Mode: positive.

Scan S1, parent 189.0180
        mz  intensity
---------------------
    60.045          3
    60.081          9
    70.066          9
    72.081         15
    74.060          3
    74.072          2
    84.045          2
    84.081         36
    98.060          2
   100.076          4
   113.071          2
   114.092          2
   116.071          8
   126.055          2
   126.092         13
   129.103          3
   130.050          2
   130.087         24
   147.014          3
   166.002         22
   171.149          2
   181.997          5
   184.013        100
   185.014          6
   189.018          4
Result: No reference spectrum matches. Formula: undetermined. Retention 0.3 min.

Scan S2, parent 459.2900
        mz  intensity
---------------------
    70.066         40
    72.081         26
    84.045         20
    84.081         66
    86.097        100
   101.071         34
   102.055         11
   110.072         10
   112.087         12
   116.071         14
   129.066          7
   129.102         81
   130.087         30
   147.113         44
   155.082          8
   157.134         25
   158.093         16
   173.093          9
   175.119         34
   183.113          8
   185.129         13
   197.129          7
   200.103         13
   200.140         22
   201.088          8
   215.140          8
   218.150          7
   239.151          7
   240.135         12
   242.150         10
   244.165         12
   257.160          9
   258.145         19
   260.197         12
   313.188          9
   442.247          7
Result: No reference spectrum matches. Formula: undetermined. Fragments with one fitting formula: 158.093 C6H12N3O2+, 157.134 C8H17N2O+, 155.082 C7H11N2O2+, 147.113 C6H15N2O2+, 130.087 C6H12NO2+, 129.102 C6H13N2O+, 129.066 C5H9N2O2+, 116.071 C5H10NO2+, 112.087 C5H10N3+, 110.072 C5H8N3+, 102.055 C4H8NO2+, 101.071 C4H9N2O+, 86.097 C5H12N+, 84.081 C5H10N+, 84.045 C4H6NO+, 72.081 C4H10N+, 70.066 C4H8N+. Possible markers: 86.097 (leucine or isoleucine immonium), 84.081 (lysine or pipecolate immonium), 84.045 (glutamate or glutamine fragment). Retention 0.3 min.

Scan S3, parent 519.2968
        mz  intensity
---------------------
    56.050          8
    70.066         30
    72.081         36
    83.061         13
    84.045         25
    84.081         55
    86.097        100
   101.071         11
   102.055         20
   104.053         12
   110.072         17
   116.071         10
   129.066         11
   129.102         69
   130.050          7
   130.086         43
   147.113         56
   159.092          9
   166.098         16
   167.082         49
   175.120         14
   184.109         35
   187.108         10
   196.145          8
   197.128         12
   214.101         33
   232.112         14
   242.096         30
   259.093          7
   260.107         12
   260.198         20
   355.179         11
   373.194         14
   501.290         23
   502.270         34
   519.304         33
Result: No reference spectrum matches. Formula candidates: C30H39N4O4+ 0.68. If right, neutral C30H38N4O4, [M+H]+. Assuming C30H39N4O4+: main product ions: 502.270 C30H36N3O4+, 260.198 C12H26N3O3+, 260.107 C18H14NO+, 242.096 C18H12N+, 232.112 C17H14N+, 197.128 C10H17N2O2+, 196.145 C10H18N3O+, 187.108 C8H15N2O3+, 184.109 C8H14N3O2+, 175.120 C6H15N4O2+, 167.082 C8H11N2O2+, 166.098 C8H12N3O+, 159.092 C10H11N2+, 147.113 C6H15N2O2+, 130.086 C6H12NO2+, 130.050 C5H8NO3+, 129.102 C6H13N2O+, 129.066 C5H9N2O2+, 116.071 C5H10NO2+, 110.072 C5H8N3+, 102.055 C4H8NO2+, 101.071 C4H9N2O+, 86.097 C5H12N+, 84.081 C5H10N+, 84.045 C4H6NO+, 83.061 C4H7N2+, 72.081 C4H10N+, 70.066 C4H8N+, 56.050 C3H6N+. Losses from the precursor: NH3 to 502.270. Retention 0.5 min.

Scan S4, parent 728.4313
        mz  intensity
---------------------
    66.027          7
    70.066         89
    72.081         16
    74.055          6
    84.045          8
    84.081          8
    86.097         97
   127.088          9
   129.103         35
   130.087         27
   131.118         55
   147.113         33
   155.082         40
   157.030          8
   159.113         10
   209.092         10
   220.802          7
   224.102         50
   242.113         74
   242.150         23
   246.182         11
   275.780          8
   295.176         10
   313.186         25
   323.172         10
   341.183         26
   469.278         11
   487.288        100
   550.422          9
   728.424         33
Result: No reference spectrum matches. Formula: undetermined. Fragments with one fitting formula: 159.113 C7H15N2O2+, 155.082 C7H11N2O2+, 147.113 C6H15N2O2+, 131.118 C6H15N2O+, 130.087 C6H12NO2+, 129.103 C6H13N2O+, 127.088 C6H11N2O+, 86.097 C5H12N+, 84.081 C5H10N+, 84.045 C4H6NO+, 72.081 C4H10N+, 70.066 C4H8N+. Possible markers: 86.097 (leucine or isoleucine immonium), 70.066 (proline immonium). Retention 0.6 min.

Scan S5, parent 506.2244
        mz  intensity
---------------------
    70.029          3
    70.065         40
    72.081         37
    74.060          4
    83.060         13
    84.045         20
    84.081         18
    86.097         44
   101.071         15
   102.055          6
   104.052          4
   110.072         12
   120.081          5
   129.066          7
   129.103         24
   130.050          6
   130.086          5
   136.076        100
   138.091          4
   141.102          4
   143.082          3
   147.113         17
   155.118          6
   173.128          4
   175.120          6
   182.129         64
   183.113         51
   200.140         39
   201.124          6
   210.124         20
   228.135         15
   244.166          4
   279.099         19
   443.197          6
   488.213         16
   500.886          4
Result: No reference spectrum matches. Formula candidates: C23H32N5O8+ 0.23. Fragments with one fitting formula: 155.118 C8H15N2O+, 147.113 C6H15N2O2+, 136.076 C8H10NO+, 130.086 C6H12NO2+, 130.050 C5H8NO3+, 129.103 C6H13N2O+, 129.066 C5H9N2O2+, 110.072 C5H8N3+, 102.055 C4H8NO2+, 101.071 C4H9N2O+, 86.097 C5H12N+, 84.081 C5H10N+, 84.045 C4H6NO+, 83.060 C4H7N2+, 72.081 C4H10N+, 70.065 C4H8N+. Possible markers: 136.076 (tyrosine immonium), 86.097 (leucine or isoleucine immonium), 84.081 (lysine or pipecolate immonium). Retention 0.6 min.

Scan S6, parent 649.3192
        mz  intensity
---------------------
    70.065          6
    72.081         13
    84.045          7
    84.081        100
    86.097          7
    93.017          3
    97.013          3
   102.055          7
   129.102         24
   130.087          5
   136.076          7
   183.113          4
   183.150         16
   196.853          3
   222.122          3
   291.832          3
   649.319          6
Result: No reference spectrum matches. Formula candidates: C29H49N2O14+ 0.39. Fragments with one fitting formula: 136.076 C8H10NO+, 130.087 C6H12NO2+, 129.102 C6H13N2O+, 102.055 C4H8NO2+, 86.097 C5H12N+, 84.081 C5H10N+, 84.045 C4H6NO+, 72.081 C4H10N+, 70.065 C4H8N+. Possible markers: 84.081 (lysine or pipecolate immonium). Retention 0.6 min.

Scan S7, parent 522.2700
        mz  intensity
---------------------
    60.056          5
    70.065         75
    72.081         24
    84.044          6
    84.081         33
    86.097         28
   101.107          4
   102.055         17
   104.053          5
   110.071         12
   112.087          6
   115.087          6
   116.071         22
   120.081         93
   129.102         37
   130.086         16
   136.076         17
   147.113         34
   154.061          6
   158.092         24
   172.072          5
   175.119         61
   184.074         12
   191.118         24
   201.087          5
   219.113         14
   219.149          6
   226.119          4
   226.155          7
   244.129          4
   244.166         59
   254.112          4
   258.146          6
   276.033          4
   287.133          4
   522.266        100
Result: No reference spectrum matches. Formula: undetermined. Fragments with one fitting formula: 172.072 C6H10N3O3+, 158.092 C6H12N3O2+, 154.061 C6H8N3O2+, 147.113 C6H15N2O2+, 136.076 C8H10NO+, 130.086 C6H12NO2+, 129.102 C6H13N2O+, 120.081 C8H10N+, 116.071 C5H10NO2+, 115.087 C5H11N2O+, 110.071 C5H8N3+, 102.055 C4H8NO2+, 86.097 C5H12N+, 84.081 C5H10N+, 84.044 C4H6NO+, 72.081 C4H10N+, 70.065 C4H8N+. Possible markers: 136.076 (tyrosine immonium), 120.081 (phenylalanine immonium), 84.081 (lysine or pipecolate immonium). Retention 0.6 min.

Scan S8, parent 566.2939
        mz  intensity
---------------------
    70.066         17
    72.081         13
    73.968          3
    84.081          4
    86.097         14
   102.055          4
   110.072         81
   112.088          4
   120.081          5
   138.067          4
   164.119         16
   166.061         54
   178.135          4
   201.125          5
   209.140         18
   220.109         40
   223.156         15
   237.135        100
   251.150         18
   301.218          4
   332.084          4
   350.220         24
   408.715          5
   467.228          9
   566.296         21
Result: Ion formula probably C25H40N7O8+. This scan alone may not settle the call. Estimated probability 0.73. Retention 0.7 min.
Fragment ions: m/z 566.296 C25H40N7O8+ (precursor); m/z 350.220 C17H28N5O3+; m/z 301.218 C20H29O2+; m/z 237.135 C11H17N4O2+; m/z 223.156 C11H19N4O+; m/z 220.109 C11H14N3O2+; m/z 209.140 C10H17N4O+; m/z 178.135 C10H16N3+; m/z 166.061 C7H8N3O2+; m/z 164.119 C9H14N3+; m/z 138.067 C6H8N3O+; m/z 120.081 C8H10N+; m/z 110.072 C5H8N3+; m/z 102.055 C4H8NO2+; m/z 86.097 C5H12N+; m/z 84.081 C5H10N+; m/z 72.081 C4H10N+; m/z 70.066 C4H8N+

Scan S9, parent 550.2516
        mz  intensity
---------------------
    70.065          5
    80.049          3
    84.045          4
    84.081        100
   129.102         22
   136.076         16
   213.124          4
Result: Ion formula probably C23H37N5NaO9+. Another ion of the same compound would help confirm this. Estimated probability 0.52. Retention 0.7 min.
Fragment ions: m/z 136.076 C8H10NO+; m/z 129.102 C6H13N2O+; m/z 84.081 C5H10N+; m/z 84.045 C4H6NO+; m/z 70.065 C4H8N+

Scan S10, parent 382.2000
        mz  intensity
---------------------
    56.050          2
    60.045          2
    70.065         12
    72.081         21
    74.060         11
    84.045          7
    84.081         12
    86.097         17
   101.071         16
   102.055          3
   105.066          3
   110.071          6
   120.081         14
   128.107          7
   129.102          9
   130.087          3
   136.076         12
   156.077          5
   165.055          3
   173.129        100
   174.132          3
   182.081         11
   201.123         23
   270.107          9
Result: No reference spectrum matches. Formula: undetermined. Fragments with one fitting formula: 173.129 C8H17N2O2+, 129.102 C6H13N2O+, 128.107 C7H14NO+, 120.081 C8H10N+, 110.071 C5H8N3+, 101.071 C4H9N2O+, 86.097 C5H12N+, 84.081 C5H10N+, 84.045 C4H6NO+, 74.060 C3H8NO+, 72.081 C4H10N+, 70.065 C4H8N+. Possible markers: 86.097 (leucine or isoleucine immonium). Retention 0.7 min.

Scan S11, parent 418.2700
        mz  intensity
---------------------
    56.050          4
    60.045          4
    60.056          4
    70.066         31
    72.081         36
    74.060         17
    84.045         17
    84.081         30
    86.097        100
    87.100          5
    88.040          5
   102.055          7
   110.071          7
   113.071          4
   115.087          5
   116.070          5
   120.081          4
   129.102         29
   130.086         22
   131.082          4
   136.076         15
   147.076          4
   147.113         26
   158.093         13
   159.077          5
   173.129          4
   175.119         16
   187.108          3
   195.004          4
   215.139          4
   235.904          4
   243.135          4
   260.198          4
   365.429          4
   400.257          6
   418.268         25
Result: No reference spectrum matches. Formula candidates: C23H36N3O4+ 0.90. If right, neutral C23H35N3O4, [M+H]+. Assuming C23H36N3O4+: main product ions: 260.198 C12H26N3O3+, 215.139 C10H19N2O3+, 159.077 C6H11N2O3+, 158.093 C6H12N3O2+, 147.113 C6H15N2O2+, 147.076 C5H11N2O3+, 136.076 C8H10NO+, 131.082 C5H11N2O2+, 130.086 C6H12NO2+, 129.102 C6H13N2O+, 120.081 C8H10N+, 116.070 C5H10NO2+, 115.087 C5H11N2O+, 110.071 C5H8N3+, 102.055 C4H8NO2+, 88.040 C3H6NO2+, 86.097 C5H12N+, 84.081 C5H10N+, 84.045 C4H6NO+, 74.060 C3H8NO+, 72.081 C4H10N+, 70.066 C4H8N+, 60.045 C2H6NO+. Retention 0.9 min.

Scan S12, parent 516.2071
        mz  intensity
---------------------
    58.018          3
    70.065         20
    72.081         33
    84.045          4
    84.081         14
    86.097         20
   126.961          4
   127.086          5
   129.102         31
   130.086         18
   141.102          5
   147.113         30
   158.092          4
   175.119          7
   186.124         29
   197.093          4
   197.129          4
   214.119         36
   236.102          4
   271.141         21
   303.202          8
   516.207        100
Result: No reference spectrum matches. Formula: undetermined. Fragments with one fitting formula: 158.092 C6H12N3O2+, 147.113 C6H15N2O2+, 130.086 C6H12NO2+, 129.102 C6H13N2O+, 86.097 C5H12N+, 84.081 C5H10N+, 84.045 C4H6NO+, 72.081 C4H10N+, 70.065 C4H8N+. Possible markers: 86.097 (leucine or isoleucine immonium), 84.081 (lysine or pipecolate immonium), 70.065 (proline immonium). Retention 1.0 min.

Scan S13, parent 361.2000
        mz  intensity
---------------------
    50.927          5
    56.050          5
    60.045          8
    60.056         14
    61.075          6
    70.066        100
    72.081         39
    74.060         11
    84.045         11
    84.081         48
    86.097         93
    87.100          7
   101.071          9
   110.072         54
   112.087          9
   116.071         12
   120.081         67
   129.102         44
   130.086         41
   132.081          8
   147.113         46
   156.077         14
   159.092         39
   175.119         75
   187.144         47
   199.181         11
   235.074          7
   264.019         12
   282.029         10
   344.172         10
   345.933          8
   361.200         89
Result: Tentatively tryptophylarginine, NC(N)=NCCCC(NC(=O)C(N)Cc1c[nH]c2ccccc12)C(=O)O or a related isomer (C17H24N6O3, [M+H]+). Likely class: Carboxylic acids and derivatives. Estimated probability 0.51. Retention 1.4 min.
Fragment ions: m/z 361.200 C17H25N6O3+ (precursor); m/z 344.172 C17H22N5O3+ loss of NH3; m/z 187.144 C9H19N2O2+; m/z 175.119 C6H15N4O2+; m/z 159.092 C10H11N2+; m/z 156.077 C6H10N3O2+; m/z 147.113 C6H15N2O2+; m/z 132.081 C9H10N+; m/z 130.086 C6H12NO2+; m/z 129.102 C6H13N2O+; m/z 120.081 C8H10N+; m/z 116.071 C5H10NO2+; m/z 112.087 C5H10N3+; m/z 110.072 C5H8N3+; m/z 101.071 C4H9N2O+; m/z 86.097 C5H12N+; m/z 84.081 C5H10N+; m/z 84.045 C4H6NO+; m/z 74.060 C3H8NO+; m/z 72.081 C4H10N+; m/z 70.066 C4H8N+; m/z 60.045 C2H6NO+; m/z 56.050 C3H6N+
Structure candidates for C17H24N6O3 [M+H]+, most likely first: tryptophylarginine, NC(N)=NCCCC(NC(=O)C(N)Cc1c[nH]c2ccccc12)C(=O)O 0.39; N=C(N)NCCCC(N)C(=O)NC(Cc1c[nH]c2ccccc12)C(=O)O 0.03; other 0.58

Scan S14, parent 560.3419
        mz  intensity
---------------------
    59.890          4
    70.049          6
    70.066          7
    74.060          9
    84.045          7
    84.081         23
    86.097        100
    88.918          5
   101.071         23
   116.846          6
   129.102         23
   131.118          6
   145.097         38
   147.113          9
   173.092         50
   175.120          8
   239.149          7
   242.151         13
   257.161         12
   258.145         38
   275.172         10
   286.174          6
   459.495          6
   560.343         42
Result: Ion C24H46N7O8+, likely [M+H]+ of C24H45N7O8; structure open. Estimated probability 0.89. Retention 1.5 min.
Fragment ions: m/z 560.343 C24H46N7O8+ (precursor); m/z 275.172 C11H23N4O4+; m/z 258.145 C11H20N3O4+; m/z 257.161 C11H21N4O3+; m/z 242.151 C11H20N3O3+; m/z 239.149 C10H23O6+; m/z 175.120 C6H15N4O2+; m/z 173.092 C7H13N2O3+; m/z 147.113 C6H15N2O2+; m/z 145.097 C6H13N2O2+; m/z 131.118 C6H15N2O+; m/z 129.102 C6H13N2O+; m/z 101.071 C4H9N2O+; m/z 86.097 C5H12N+; m/z 84.081 C5H10N+; m/z 84.045 C4H6NO+; m/z 74.060 C3H8NO+; m/z 70.066 C4H8N+

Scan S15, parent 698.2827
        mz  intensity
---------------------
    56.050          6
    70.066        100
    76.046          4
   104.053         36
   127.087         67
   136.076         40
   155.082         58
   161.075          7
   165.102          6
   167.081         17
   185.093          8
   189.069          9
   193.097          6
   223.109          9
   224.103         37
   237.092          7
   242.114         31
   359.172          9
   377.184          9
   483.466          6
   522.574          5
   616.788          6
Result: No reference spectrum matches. Formula: undetermined. Fragments with one fitting formula: 165.102 C9H13N2O+, 155.082 C7H11N2O2+, 136.076 C8H10NO+, 127.087 C6H11N2O+, 70.066 C4H8N+, 56.050 C3H6N+. Possible markers: 136.076 (tyrosine immonium), 70.066 (proline immonium). Retention 1.9 min.

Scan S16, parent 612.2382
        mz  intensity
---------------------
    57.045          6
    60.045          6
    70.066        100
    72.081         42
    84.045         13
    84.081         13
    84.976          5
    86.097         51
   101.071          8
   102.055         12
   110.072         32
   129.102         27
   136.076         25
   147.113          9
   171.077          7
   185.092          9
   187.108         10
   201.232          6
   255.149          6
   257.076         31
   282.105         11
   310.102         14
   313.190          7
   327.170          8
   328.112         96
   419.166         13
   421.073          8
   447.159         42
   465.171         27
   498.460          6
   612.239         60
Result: Ion C26H35N7NaO9+, likely [M+Na]+ of C26H35N7O9; structure open. Another ion of the same compound would help confirm this. Estimated probability 0.81. Retention 2.1 min.
Fragment ions: m/z 612.239 C26H35N7NaO9+ (precursor); m/z 465.171 C17H26N6NaO8+; m/z 447.159 C17H24N6NaO7+; m/z 419.166 C16H24N6NaO6+; m/z 327.170 C19H23N2O3+; m/z 313.190 C17H26N2NaO2+; m/z 282.105 C7H16N5O7+; m/z 255.149 C16H19N2O+; m/z 187.108 C8H15N2O3+; m/z 185.092 C8H13N2O3+; m/z 171.077 C7H11N2O3+; m/z 147.113 C6H15N2O2+; m/z 136.076 C8H10NO+; m/z 129.102 C6H13N2O+; m/z 110.072 C5H8N3+; m/z 102.055 C4H8NO2+; m/z 101.071 C4H9N2O+; m/z 86.097 C5H12N+; m/z 84.081 C5H10N+; m/z 84.045 C4H6NO+; m/z 72.081 C4H10N+; m/z 70.066 C4H8N+; m/z 60.045 C2H6NO+; m/z 57.045 C2H5N2+

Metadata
Species: Mus musculus
Acquired on: Q Exactive
Preparation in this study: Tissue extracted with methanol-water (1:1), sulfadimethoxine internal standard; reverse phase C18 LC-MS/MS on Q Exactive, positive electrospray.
Extract: methanol-water (1:1)
Method: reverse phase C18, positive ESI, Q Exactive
Data set: ABX 3D Mouse Plates 1-16
Tags: 3DMouse
Accession: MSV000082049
